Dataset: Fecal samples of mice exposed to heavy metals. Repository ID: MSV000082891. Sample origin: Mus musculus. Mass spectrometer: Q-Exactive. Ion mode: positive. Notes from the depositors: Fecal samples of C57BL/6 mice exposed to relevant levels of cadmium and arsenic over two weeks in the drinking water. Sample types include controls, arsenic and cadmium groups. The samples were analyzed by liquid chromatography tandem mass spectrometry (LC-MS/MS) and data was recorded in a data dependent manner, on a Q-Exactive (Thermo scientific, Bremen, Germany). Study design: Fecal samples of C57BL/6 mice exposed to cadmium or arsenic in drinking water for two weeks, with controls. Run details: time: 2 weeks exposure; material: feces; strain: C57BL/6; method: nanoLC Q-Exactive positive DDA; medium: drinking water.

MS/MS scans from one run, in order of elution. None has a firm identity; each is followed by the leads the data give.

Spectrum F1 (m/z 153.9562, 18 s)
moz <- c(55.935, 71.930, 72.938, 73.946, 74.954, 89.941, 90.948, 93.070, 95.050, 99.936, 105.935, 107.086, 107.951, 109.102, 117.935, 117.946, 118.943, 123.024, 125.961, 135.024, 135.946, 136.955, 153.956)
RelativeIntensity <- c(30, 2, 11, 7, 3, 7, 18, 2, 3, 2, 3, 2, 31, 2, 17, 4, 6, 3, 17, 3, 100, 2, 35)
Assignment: Likely inorganic or metal-containing ion. (p = 0.80)

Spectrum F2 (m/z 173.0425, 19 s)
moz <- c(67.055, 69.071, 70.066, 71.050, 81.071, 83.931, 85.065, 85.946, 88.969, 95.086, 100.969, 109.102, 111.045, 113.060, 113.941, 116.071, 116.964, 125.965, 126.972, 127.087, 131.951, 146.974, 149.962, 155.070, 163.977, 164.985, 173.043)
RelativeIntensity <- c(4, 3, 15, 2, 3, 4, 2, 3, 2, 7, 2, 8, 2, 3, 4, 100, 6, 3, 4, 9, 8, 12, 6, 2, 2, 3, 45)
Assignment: No formula scored well. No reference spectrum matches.

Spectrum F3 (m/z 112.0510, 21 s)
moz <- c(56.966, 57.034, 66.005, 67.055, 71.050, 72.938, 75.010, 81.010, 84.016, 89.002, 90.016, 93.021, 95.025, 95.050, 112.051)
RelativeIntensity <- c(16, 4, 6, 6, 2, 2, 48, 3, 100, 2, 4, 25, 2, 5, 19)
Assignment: Likely formula C4H5N3O ([M+H]+, ion C4H6N3O+). Some main peaks are unassigned, so the spectrum may be mixed.

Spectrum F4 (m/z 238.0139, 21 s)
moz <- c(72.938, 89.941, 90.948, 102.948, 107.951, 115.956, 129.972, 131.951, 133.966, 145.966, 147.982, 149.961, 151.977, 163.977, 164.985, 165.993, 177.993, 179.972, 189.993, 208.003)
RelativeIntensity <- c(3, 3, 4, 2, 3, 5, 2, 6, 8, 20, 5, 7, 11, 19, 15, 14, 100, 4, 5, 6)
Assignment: Likely inorganic or metal-containing ion. (p = 0.80)

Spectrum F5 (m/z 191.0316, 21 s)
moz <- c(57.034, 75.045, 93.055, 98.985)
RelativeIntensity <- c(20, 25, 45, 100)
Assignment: Likely inorganic or metal-containing ion. This scan alone may not settle the call. (p = 0.65)

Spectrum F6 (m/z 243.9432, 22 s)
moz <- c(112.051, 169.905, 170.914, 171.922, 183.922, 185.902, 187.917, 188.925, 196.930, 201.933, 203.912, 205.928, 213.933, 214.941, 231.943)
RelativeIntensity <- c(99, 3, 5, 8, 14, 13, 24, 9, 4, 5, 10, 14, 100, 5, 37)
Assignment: Likely inorganic or metal-containing ion. (p = 0.80)

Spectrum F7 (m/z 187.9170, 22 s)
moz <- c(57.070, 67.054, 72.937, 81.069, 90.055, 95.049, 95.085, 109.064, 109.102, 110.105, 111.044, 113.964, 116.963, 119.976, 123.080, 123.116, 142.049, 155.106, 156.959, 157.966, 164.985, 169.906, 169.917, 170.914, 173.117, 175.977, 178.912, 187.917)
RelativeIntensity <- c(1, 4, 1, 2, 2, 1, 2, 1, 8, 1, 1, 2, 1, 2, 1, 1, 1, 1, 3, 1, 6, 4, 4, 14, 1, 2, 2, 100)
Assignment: No formula scored well. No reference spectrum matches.

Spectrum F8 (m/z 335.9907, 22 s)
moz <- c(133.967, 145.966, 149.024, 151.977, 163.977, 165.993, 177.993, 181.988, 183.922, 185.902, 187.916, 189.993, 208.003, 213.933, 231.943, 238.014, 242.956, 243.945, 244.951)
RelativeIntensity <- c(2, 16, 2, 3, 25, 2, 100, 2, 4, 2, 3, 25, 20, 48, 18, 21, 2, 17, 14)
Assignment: Likely inorganic or metal-containing ion. (p = 0.80)
